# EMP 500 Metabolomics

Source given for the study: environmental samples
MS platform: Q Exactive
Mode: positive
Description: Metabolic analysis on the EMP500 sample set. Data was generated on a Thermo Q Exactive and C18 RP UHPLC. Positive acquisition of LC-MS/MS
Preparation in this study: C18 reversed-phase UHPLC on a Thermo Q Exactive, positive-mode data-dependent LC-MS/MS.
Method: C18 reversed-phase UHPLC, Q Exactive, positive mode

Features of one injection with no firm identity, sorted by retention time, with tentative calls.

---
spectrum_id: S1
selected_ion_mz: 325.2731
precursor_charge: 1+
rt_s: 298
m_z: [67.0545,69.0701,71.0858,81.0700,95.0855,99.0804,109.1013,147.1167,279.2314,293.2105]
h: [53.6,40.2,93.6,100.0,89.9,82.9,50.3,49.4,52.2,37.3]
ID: Ion C20H37O3+, likely [M+H]+ of C20H36O3; structure open. Class: Fatty Acyls. Confidence 0.94.
Fragment ions: 67.0545 C5H7+ | 69.0701 C5H9+ | 71.0858 C5H11+ | 81.0700 C6H9+ | 95.0855 C7H11+ | 99.0804 C6H11O+ | 109.1013 C8H13+ | 147.1167 C11H15+ | 279.2314 C18H31O2+ (loss of C2H6O)

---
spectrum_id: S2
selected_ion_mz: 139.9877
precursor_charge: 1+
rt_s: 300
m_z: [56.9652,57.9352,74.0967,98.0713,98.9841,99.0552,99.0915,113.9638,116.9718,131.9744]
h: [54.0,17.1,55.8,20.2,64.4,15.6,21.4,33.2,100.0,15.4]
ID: Likely inorganic or metal-containing ion. Confidence 0.80.

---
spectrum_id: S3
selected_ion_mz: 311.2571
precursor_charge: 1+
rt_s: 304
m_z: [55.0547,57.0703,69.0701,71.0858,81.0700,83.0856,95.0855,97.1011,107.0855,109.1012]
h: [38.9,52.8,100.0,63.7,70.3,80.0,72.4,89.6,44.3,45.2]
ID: Ion C19H35O3+, likely [M+H-H2O]+ of C19H36O4; structure open. Class: Glycerolipids. Confidence 0.86.
Fragment ions: 55.0547 C4H7+ | 57.0703 C4H9+ | 69.0701 C5H9+ | 71.0858 C5H11+ | 81.0700 C6H9+ | 83.0856 C6H11+ | 95.0855 C7H11+ | 97.1011 C7H13+ | 107.0855 C8H11+ | 109.1012 C8H13+

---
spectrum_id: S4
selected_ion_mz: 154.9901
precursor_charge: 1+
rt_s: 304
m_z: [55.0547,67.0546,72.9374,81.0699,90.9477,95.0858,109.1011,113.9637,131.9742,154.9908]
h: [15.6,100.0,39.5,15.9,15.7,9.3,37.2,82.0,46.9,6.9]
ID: Reads as iron adduct ion (FeC4H7N2O+). Confidence 0.94.

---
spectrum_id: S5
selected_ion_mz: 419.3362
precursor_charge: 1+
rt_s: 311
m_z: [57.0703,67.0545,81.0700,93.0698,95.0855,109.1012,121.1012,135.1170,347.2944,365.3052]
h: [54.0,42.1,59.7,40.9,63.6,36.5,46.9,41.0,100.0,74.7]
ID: Ion C23H47O6+, likely [M+H]+ of C23H46O6; structure open. A better scan would help confirm this. Confidence 0.87.
Fragment ions: 57.0703 C4H9+ | 67.0545 C5H7+ | 81.0700 C6H9+ | 93.0698 C7H9+ | 95.0855 C7H11+ | 109.1012 C8H13+ | 121.1012 C9H13+ | 135.1170 C10H15+ | 347.2944 C23H39O2+ (loss of H8O4) | 365.3052 C23H41O3+ (loss of 3 H2O)
Structure candidates for C23H46O6 [M+H]+, most likely first: 9,10,12,13-tetrahydroxytricosanoic acid, CCCCCCCCCCC(O)C(O)CC(O)C(O)CCCCCCCC(=O)O: 0.09 | CCCCCCCC(O)C(O)CCC(O)C(O)CCCCCCCCCC(=O)O (in silico): 0.05 | other: 0.86

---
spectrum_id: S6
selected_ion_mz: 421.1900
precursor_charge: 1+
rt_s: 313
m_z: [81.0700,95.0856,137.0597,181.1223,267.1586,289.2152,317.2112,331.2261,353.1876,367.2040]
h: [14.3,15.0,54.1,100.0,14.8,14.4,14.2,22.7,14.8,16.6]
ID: Fragments with one fitting formula: 95.0856 C7H11+, 81.0700 C6H9+. Formula candidates: C20H29N4O4S+, score 0.11.

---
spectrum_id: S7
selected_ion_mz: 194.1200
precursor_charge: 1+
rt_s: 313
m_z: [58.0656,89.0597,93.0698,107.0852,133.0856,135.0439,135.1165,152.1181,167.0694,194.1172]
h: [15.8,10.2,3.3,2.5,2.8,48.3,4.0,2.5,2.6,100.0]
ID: Ion C11H16NO2+, likely [M+H]+ of C11H15NO2; structure open. Confidence 0.82.
Fragment ions: 58.0656 C3H8N+ | 93.0698 C7H9+ | 107.0852 C8H11+ (loss of C3H5NO2) | 135.0439 C8H7O2+ (loss of C3H9N) | 135.1165 C10H15+ (loss of CHNO2) | 194.1172 C11H16NO2+ (precursor)

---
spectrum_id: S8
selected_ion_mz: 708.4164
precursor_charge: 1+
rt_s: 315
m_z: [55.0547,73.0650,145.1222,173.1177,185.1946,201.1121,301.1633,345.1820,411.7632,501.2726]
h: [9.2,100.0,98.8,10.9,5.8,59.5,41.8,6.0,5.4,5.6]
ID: Fragments with one fitting formula: 173.1177 C9H17O3+, 73.0650 C4H9O+, 55.0547 C4H7+.

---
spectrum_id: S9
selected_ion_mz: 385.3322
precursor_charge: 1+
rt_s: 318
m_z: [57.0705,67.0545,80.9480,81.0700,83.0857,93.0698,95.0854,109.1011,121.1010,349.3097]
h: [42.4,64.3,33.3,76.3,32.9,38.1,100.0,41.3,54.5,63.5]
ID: Ion C23H45O4+, likely [M+H]+ of C23H44O4; structure open. Class: Fatty Acyls. Confidence 0.75.
Fragment ions: 57.0705 C4H9+ | 67.0545 C5H7+ | 81.0700 C6H9+ | 83.0857 C6H11+ | 93.0698 C7H9+ | 95.0854 C7H11+ | 109.1011 C8H13+ | 121.1010 C9H13+ | 349.3097 C23H41O2+ (loss of 2 H2O)

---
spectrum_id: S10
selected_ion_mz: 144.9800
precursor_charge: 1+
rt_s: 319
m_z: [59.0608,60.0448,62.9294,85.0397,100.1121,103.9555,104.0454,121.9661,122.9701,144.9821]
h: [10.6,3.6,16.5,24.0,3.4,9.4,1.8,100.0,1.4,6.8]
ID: Likely inorganic or metal-containing ion. A better scan would help confirm this. Confidence 0.78.

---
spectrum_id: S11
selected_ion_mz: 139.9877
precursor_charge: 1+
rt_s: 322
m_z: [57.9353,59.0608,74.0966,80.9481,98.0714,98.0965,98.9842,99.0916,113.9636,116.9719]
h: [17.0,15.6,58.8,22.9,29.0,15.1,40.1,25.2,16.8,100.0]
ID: Likely inorganic or metal-containing ion. A better scan would help confirm this. Confidence 0.78.

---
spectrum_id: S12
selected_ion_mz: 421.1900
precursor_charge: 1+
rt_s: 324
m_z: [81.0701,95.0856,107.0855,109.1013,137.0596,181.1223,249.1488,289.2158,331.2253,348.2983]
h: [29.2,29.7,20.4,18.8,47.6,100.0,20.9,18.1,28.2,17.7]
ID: Fragments with one fitting formula: 109.1013 C8H13+, 107.0855 C8H11+, 95.0856 C7H11+, 81.0701 C6H9+. Formula candidates: C20H29N4O4S+, score 0.26.

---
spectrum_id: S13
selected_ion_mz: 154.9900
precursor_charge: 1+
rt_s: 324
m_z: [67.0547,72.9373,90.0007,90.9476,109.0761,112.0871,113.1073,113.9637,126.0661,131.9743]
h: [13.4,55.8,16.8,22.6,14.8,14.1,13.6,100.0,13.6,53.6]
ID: Likely inorganic or metal-containing ion. Confidence 0.80.

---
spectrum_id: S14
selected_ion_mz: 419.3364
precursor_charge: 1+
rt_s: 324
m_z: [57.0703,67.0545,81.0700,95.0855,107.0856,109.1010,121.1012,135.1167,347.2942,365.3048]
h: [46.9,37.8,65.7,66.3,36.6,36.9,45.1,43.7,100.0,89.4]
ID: Mass differences fit 3 H2O to 365.3048. Formula candidates: C23H47O6+, score 0.86. Top candidate: [M+H]+ of C23H46O6. If C23H47O6+: peaks explained: 365.3048 C23H41O3+, 347.2942 C23H39O2+, 135.1167 C10H15+, 121.1012 C9H13+, 109.1010 C8H13+, 107.0856 C8H11+, 95.0855 C7H11+, 81.0700 C6H9+, 67.0545 C5H7+, 57.0703 C4H9+.

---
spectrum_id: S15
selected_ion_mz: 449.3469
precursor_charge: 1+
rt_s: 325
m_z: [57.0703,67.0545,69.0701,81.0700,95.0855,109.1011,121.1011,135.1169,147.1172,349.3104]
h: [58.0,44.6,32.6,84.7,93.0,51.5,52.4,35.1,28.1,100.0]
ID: Formula candidates: C24H49O7+, score 0.85. Top candidate: [M+H]+ of C24H48O7. If C24H49O7+: fragment formulas: 349.3104 C23H41O2+, 147.1172 C11H15+, 135.1169 C10H15+, 121.1011 C9H13+, 109.1011 C8H13+, 95.0855 C7H11+, 81.0700 C6H9+, 69.0701 C5H9+, 67.0545 C5H7+, 57.0703 C4H9+.

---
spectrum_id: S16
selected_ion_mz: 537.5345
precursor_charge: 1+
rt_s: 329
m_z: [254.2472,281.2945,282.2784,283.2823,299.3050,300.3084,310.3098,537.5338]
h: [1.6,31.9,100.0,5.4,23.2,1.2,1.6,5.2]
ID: [M+H]+ of C34H68N2O2; a weak lead is N-[2-(hexadecanoylamino)ethyl]hexadecanamide, CCCCCCCCCCCCCCCC(=O)NCCNC(=O)CCCCCCCCCCCCCCC or something close to it. Class: Fatty Acyls. Confidence 0.68.
Fragment ions: 281.2945 C18H37N2+ | 282.2784 C18H36NO+ | 299.3050 C18H39N2O+ | 537.5338 C34H69N2O2+ (precursor)
Structure candidates for C34H68N2O2 [M+H]+, most likely first: N-[2-(hexadecanoylamino)ethyl]hexadecanamide, CCCCCCCCCCCCCCCC(=O)NCCNC(=O)CCCCCCCCCCCCCCC: 0.68 | other: 0.32

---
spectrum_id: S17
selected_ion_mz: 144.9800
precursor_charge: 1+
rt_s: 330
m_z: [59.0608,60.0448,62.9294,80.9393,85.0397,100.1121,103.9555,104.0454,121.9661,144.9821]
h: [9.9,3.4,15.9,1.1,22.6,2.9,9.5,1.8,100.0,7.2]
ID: Likely inorganic or metal-containing ion. A better scan would help confirm this. Confidence 0.78.

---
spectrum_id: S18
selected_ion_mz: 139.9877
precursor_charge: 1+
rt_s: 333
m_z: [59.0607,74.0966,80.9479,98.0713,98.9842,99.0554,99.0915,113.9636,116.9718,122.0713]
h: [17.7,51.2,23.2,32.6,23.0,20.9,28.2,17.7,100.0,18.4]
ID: Reads as nickel adduct ion (NiC4H6N2+). Confidence 0.60.

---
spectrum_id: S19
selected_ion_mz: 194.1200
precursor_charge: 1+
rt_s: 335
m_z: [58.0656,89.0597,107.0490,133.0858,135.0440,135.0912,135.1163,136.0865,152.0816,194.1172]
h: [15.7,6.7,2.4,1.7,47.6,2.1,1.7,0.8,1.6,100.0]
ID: Ion C11H16NO2+, likely [M+H]+ of C11H15NO2; structure open. Confidence 0.89.
Fragment ions: 58.0656 C3H8N+ | 107.0490 C7H7O+ (loss of C4H9NO) | 135.0440 C8H7O2+ (loss of C3H9N) | 194.1172 C11H16NO2+ (precursor)

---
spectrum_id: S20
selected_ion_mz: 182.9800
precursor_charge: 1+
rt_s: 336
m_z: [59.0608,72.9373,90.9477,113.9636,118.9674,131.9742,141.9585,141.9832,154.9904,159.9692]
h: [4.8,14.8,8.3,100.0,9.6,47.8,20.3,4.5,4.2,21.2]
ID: Likely inorganic or metal-containing ion. Confidence 0.80.

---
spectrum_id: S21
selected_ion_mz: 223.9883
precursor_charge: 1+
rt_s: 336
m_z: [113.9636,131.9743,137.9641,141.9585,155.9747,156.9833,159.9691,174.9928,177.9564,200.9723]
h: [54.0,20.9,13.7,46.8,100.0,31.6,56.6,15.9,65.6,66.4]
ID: Likely inorganic or metal-containing ion. Confidence 0.80.

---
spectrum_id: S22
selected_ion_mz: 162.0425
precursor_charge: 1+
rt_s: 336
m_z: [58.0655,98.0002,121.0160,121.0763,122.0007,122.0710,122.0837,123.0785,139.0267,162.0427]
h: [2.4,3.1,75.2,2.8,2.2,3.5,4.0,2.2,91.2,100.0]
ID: Reads as calcium adduct ion (CaC2H10N4O2+). Confidence 0.67.

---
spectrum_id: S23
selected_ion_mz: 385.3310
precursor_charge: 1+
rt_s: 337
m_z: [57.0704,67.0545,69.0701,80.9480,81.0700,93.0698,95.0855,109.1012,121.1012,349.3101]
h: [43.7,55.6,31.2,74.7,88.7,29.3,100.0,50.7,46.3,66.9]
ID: Best ion formula, uncertain: C23H45O4+. Confidence 0.77.
Fragment ions: 57.0704 C4H9+ | 67.0545 C5H7+ | 69.0701 C5H9+ | 81.0700 C6H9+ | 93.0698 C7H9+ | 95.0855 C7H11+ | 109.1012 C8H13+ | 121.1012 C9H13+ | 349.3101 C23H41O2+ (loss of 2 H2O)

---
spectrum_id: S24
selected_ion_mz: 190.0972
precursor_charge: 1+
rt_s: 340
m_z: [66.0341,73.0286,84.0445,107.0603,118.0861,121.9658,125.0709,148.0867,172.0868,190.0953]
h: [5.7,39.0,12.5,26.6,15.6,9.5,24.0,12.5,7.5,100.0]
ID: Mass differences fit H2O to 172.0868, C2H2O to 148.0867. Fragments with one fitting formula: 148.0867 C8H10N3+, 107.0603 C6H7N2+, 84.0445 C4H6NO+, 66.0341 C4H4N+. Possible markers: 84.0445 (glutamate or glutamine fragment).

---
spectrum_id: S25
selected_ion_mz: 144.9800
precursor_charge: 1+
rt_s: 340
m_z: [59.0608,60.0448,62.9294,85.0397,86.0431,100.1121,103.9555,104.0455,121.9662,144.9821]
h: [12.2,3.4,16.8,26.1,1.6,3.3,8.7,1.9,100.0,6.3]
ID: Likely inorganic or metal-containing ion. A better scan would help confirm this. Confidence 0.78.

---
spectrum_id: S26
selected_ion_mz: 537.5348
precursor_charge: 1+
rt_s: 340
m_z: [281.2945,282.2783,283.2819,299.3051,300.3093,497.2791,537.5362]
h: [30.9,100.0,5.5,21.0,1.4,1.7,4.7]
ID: [M+H]+ of C34H68N2O2; a weak lead is N-[2-(hexadecanoylamino)ethyl]hexadecanamide, CCCCCCCCCCCCCCCC(=O)NCCNC(=O)CCCCCCCCCCCCCCC or something close to it. Class: Fatty Acyls. Confidence 0.68.
Fragment ions: 281.2945 C18H37N2+ | 282.2783 C18H36NO+ | 299.3051 C18H39N2O+ | 537.5362 C34H69N2O2+ (precursor)
Structure candidates for C34H68N2O2 [M+H]+, most likely first: N-[2-(hexadecanoylamino)ethyl]hexadecanamide, CCCCCCCCCCCCCCCC(=O)NCCNC(=O)CCCCCCCCCCCCCCC: 0.68 | other: 0.32

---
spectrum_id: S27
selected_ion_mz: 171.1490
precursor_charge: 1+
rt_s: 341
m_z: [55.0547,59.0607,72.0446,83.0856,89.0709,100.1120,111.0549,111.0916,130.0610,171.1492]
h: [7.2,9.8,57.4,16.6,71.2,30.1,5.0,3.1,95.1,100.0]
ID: Ion C9H19N2O+, likely [M+H]+ of C9H18N2O; structure open. Confidence 0.90.
Fragment ions: 55.0547 C4H7+ | 59.0607 C2H7N2+ | 72.0446 C3H6NO+ (loss of C6H13N) | 83.0856 C6H11+ (loss of C3H8N2O) | 89.0709 C3H9N2O+ (loss of C6H10) | 100.1120 C6H14N+ (loss of C3H5NO) | 171.1492 C9H19N2O+ (precursor)
Structure candidates for C9H18N2O [M+H]+, most likely first: 3-amino-N-cyclohexylpropanamide, NCCC(=O)NC1CCCCC1: 0.21 | 3-amino-N-(1-methylcyclopentyl)propanamide, CC1(NC(=O)CCN)CCCC1: 0.05 | 2-amino-N-cyclohexylpropanamide, CC(N)C(=O)NC1CCCCC1: 0.03 | 3-Cyclohexyl-1,1-dimethylurea, CN(C)C(=O)NC1CCCCC1: 0.03 | other: 0.68

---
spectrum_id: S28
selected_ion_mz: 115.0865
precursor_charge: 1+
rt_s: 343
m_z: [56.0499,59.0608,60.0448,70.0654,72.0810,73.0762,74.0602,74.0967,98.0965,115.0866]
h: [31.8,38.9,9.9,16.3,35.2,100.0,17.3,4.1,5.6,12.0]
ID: Ion C5H11N2O+, likely [M+H]+ of C5H10N2O; structure open. Confidence 0.90.
Fragment ions: 56.0499 C3H6N+ (loss of C2H5NO) | 59.0608 C2H7N2+ (loss of C3H4O) | 60.0448 C2H6NO+ (loss of C3H5N) | 70.0654 C4H8N+ (loss of CH3NO) | 72.0810 C4H10N+ (loss of HNCO) | 73.0762 C3H9N2+ (loss of C2H2O) | 74.0602 C3H8NO+ (loss of C2H3N) | 115.0866 C5H11N2O+ (precursor)
Structure candidates for C5H10N2O [M+H]+, most likely first: N-(1-aminopropylidene)acetamide, CCC(N)=NC(C)=O: 0.06 | N-ethanimidoyl-N-methylacetamide, CC(=N)N(C)C(C)=O: 0.05 | other: 0.89

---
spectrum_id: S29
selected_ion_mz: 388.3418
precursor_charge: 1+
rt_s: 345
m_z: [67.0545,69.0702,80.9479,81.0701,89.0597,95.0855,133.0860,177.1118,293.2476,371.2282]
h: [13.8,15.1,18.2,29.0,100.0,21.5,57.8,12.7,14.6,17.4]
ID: Ion C22H46NO4+, likely [M+NH4]+ of C22H42O4; structure open. Confidence 0.79.
Fragment ions: 67.0545 C5H7+ | 69.0702 C5H9+ | 81.0701 C6H9+ | 95.0855 C7H11+ | 293.2476 C19H33O2+ (loss of C3H13NO2)

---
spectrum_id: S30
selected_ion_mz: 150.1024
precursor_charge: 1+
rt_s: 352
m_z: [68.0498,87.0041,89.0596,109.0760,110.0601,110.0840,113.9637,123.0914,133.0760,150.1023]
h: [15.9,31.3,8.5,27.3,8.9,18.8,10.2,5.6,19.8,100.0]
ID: Composition C8H12N3+; not identified further. Confidence 0.98.
Fragment ions: 68.0498 C4H6N+ (loss of C4H6N2) | 109.0760 C6H9N2+ (loss of C2H3N) | 123.0914 C7H11N2+ (loss of HCN) | 133.0760 C8H9N2+ (loss of NH3) | 150.1023 C8H12N3+ (precursor)
